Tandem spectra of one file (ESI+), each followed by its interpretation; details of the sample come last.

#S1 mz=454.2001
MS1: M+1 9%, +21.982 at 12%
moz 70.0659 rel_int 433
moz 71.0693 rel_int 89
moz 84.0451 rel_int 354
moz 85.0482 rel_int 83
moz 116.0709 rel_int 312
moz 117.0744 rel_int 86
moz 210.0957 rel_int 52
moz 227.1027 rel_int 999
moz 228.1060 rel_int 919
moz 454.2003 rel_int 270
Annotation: Best ion formula, uncertain: C20H29N4O8+. The selected precursor is its M+1 isotope peak. RT 6.9 min.

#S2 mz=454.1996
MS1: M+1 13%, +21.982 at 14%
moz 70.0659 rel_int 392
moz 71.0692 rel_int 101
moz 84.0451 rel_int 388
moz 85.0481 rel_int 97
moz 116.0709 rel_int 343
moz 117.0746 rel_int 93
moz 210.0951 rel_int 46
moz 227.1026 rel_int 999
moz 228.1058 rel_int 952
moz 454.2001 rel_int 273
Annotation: Best ion formula, uncertain: C20H29N4O8+. The selected precursor is its M+1 isotope peak. RT 7.1 min.

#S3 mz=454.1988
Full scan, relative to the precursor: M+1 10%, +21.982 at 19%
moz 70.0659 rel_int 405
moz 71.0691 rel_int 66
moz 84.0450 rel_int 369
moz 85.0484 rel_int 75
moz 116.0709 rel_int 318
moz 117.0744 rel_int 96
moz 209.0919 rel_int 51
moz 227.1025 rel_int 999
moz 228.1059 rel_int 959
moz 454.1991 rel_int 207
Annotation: Fragments with one fitting formula: 116.0709 C5H10NO2+, 84.0450 C4H6NO+, 70.0659 C4H8N+. RT 7.0 min.

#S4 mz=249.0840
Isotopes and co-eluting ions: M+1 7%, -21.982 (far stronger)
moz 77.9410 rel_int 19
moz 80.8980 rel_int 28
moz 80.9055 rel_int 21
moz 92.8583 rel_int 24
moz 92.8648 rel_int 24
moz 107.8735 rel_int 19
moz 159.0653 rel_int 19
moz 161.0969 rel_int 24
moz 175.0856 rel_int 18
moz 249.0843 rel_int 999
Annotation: Best ion formula, uncertain: C10H14N2NaO4+. This ion alone may not settle the call. RT 7.0 min.

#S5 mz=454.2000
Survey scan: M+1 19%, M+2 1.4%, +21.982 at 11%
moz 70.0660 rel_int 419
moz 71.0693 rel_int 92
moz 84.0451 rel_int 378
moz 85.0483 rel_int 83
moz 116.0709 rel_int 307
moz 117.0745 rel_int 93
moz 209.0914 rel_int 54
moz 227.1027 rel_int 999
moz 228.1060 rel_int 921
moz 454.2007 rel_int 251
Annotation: Fragments with one fitting formula: 116.0709 C5H10NO2+, 84.0451 C4H6NO+, 70.0660 C4H8N+. Ranked ion formulas (unconfirmed): C21H32N3O6S+ (score 0.11, explains 84%). RT 6.8 min.

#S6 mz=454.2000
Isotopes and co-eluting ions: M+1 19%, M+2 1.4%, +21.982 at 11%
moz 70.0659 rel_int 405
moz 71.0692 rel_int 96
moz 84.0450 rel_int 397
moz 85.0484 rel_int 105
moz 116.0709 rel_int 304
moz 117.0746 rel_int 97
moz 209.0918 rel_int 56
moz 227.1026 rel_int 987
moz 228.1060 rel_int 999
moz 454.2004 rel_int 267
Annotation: Fragments with one fitting formula: 116.0709 C5H10NO2+, 84.0450 C4H6NO+, 70.0659 C4H8N+. Ranked ion formulas (unconfirmed): C21H32N3O6S+ (score 0.12, explains 83%). RT 6.8 min.

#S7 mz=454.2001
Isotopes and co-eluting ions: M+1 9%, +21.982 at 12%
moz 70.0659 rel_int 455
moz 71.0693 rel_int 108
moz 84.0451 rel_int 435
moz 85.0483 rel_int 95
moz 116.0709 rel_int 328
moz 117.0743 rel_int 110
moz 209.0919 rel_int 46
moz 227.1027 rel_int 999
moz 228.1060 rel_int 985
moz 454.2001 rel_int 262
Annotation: Best ion formula, uncertain: C20H29N4O8+. The selected precursor is its M+1 isotope peak. RT 6.9 min.

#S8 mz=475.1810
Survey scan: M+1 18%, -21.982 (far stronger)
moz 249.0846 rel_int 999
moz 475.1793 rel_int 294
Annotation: Best ion formula, uncertain: C20H28N4NaO8+. This ion alone may not settle the call. RT 7.2 min.

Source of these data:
Species: Homo sapiens
Mass spectrometer: Thermo Q Exactive HF hybrid Orbitrap
Time: infancy
Clinical group: not peanut allergic (tolerant)
Material: feces
This injection: allergic infant: Tolerant infant; chromatography: HILIC; SeQuant ZIC-pHILIC (150 x 2.1 mm,5um)
Study: Stool global metabolite levels in peanut allergy (Part 2)
